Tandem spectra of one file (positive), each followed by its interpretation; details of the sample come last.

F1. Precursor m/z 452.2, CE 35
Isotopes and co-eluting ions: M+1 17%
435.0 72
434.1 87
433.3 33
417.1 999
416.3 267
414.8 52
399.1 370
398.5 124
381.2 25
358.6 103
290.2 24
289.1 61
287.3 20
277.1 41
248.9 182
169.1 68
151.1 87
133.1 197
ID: Best ion formula, uncertain: C19H34NO11+. The call may need more than this one scan. Retention time: 38.7 min.

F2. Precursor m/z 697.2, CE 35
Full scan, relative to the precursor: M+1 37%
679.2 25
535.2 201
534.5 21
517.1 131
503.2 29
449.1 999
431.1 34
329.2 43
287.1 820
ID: Best ion formula, uncertain: C30H33O19+. A better scan would help confirm this. Retention time: 38.8 min.

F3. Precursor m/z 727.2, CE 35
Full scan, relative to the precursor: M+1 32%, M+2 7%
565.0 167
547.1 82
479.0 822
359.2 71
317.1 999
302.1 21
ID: The ion is C31H35O20+. A better scan would help confirm this. Retention time: 39.1 min.

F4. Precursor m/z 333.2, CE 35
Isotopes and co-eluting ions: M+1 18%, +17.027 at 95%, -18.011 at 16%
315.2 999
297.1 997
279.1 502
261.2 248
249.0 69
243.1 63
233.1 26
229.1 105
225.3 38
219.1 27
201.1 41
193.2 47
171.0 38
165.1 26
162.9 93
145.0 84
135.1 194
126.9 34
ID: Best ion formula, uncertain: C16H29O7+. The call may need more than this one scan. Retention time: 39.2 min.

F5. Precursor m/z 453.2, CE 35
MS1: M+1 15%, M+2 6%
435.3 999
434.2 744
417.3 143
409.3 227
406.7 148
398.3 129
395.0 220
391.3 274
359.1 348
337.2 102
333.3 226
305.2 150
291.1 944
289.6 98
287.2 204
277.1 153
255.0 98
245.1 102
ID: Best ion formula, uncertain: C21H34NaO9+. The call may need more than this one scan. Retention time: 39.3 min.

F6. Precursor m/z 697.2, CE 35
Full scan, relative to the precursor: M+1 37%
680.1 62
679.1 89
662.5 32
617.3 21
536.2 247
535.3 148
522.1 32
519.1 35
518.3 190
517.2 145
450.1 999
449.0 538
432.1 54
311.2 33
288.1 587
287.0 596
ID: Best ion formula, uncertain: C30H33O19+. A better scan would help confirm this. Retention time: 38.8 min.

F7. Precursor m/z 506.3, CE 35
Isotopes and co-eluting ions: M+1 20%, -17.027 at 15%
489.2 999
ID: Best ion formula, uncertain: C21H48NO12+. The call may need more than this one scan. Retention time: 38.7 min.

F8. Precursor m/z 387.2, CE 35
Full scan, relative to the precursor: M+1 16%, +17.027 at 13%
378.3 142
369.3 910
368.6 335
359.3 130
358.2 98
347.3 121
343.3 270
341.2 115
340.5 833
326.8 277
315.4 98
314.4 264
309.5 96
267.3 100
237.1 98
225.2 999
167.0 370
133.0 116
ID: Best ion formula, uncertain: C19H31O8+. The call may need more than this one scan. Retention time: 39.1 min.

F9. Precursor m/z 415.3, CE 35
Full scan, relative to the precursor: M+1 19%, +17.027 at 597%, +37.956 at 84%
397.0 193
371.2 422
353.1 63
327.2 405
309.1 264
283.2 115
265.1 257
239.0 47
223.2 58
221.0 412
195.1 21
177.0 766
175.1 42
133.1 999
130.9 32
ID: Best ion formula, uncertain: C18H39O10+. The call may need more than this one scan. Retention time: 39.2 min.

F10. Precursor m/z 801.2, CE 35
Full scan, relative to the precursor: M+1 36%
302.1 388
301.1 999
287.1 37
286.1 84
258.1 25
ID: The ion is C38H41O19+. A better scan would help confirm this. Retention time: 38.9 min.

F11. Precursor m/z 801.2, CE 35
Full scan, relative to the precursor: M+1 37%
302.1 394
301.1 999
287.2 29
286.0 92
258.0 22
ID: The ion is C38H41O19+. A better scan would help confirm this. Retention time: 38.9 min.

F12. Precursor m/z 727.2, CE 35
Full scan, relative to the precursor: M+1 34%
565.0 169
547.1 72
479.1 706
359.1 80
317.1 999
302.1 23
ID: Likely formula C31H34O20 ([M+H]+, ion C31H35O20+). Likely class: Flavonoids. A better scan would help confirm this. Confidence 0.91. Retention time: 39.0 min.
Candidates, with the chance of each: COc1cc(-c2oc3cc(OC4OC(CO)C(O)C(O)C4O)cc(O)c3c(=O)c2OC2OC(COC(=O)CC(=O)O)C(O)C(O)C2O)ccc1O as [M+H]+ (in silico) 0.08; COc1cc(-c2[o+]c3cc(O)cc(OC4OC(COC(=O)CC(=O)O)C(O)C(O)C4O)c3cc2OC2OC(CO)C(O)C(O)C2O)cc(O)c1O as [M]+ 0.04; not listed 0.88

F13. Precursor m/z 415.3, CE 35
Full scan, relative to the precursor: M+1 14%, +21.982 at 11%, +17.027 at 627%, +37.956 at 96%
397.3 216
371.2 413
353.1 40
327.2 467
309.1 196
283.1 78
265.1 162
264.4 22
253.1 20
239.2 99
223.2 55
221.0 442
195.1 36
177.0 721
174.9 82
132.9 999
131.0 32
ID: Best ion formula, uncertain: C18H39O10+. The call may need more than this one scan. Retention time: 39.3 min.

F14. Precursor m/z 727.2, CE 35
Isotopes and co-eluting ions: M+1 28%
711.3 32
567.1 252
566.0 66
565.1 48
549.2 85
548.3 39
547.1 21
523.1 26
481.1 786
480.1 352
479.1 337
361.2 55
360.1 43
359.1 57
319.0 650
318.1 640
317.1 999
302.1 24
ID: The ion is C31H35O20+. A better scan would help confirm this. Retention time: 38.6 min.

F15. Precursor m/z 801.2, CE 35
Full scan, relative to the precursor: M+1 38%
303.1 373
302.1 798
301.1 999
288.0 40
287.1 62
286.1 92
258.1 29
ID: The ion is C38H41O19+. A better scan would help confirm this. Retention time: 39.0 min.

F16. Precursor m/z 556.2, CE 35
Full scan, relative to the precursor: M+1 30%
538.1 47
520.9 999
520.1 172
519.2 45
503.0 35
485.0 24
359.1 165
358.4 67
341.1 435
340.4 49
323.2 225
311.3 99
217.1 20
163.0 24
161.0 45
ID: Best ion formula, uncertain: C26H38NO12+. The call may need more than this one scan. Retention time: 38.7 min.

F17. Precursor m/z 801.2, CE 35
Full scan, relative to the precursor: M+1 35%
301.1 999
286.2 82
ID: The ion is C38H41O19+. A better scan would help confirm this. Retention time: 38.9 min.

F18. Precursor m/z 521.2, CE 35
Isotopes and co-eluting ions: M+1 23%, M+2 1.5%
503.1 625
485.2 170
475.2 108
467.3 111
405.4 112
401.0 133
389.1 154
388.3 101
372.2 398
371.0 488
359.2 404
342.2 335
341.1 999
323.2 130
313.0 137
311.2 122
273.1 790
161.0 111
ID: Best ion formula, uncertain: C26H33O11+. The call may need more than this one scan. Retention time: 38.8 min.

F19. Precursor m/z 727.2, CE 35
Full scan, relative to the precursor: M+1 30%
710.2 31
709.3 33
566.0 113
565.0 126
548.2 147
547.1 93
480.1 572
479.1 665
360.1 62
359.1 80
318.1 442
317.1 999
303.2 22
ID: Likely formula C31H34O20 ([M+H]+, ion C31H35O20+). Likely class: Flavonoids. A better scan would help confirm this. Confidence 0.91. Retention time: 39.1 min.
Candidates, with the chance of each: COc1cc(-c2oc3cc(OC4OC(CO)C(O)C(O)C4O)cc(O)c3c(=O)c2OC2OC(COC(=O)CC(=O)O)C(O)C(O)C2O)ccc1O as [M+H]+ (in silico) 0.08; COc1cc(-c2[o+]c3cc(O)cc(OC4OC(COC(=O)CC(=O)O)C(O)C(O)C4O)c3cc2OC2OC(CO)C(O)C(O)C2O)cc(O)c1O as [M]+ 0.04; not listed 0.88

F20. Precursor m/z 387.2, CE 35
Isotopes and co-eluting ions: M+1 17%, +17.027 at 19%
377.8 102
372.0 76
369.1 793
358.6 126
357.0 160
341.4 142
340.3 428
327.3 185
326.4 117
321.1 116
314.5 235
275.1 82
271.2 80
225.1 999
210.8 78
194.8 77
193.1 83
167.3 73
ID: Best ion formula, uncertain: C19H31O8+. The call may need more than this one scan. Retention time: 39.1 min.

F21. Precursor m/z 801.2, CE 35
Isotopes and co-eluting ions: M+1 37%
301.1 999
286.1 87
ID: The ion is C38H41O19+. A better scan would help confirm this. Retention time: 38.9 min.

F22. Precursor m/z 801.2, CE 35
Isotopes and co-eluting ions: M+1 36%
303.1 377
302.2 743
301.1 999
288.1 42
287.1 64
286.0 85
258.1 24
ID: The ion is C38H41O19+. A better scan would help confirm this. Retention time: 39.0 min.

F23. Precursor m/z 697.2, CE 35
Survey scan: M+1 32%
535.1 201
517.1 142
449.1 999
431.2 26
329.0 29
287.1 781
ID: Best ion formula, uncertain: C30H33O19+. A better scan would help confirm this. Retention time: 38.9 min.

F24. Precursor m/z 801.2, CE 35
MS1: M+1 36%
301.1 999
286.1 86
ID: The ion is C38H41O19+. A better scan would help confirm this. Retention time: 38.9 min.

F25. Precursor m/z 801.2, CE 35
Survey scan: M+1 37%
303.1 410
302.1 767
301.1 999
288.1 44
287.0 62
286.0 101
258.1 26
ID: The ion is C38H41O19+. A better scan would help confirm this. Retention time: 39.0 min.

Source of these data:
Listed for the study as a whole: Petroselinum crispum, blank sample
Acquired on: LTQ-FT (Thermo Fisher Scientific)
Sample: treatment: greenhouse grown, 15N labeled; cultivar: Paramount; organism: Petroselinum crispum
Study: LC-MS analysis of parsley
Repository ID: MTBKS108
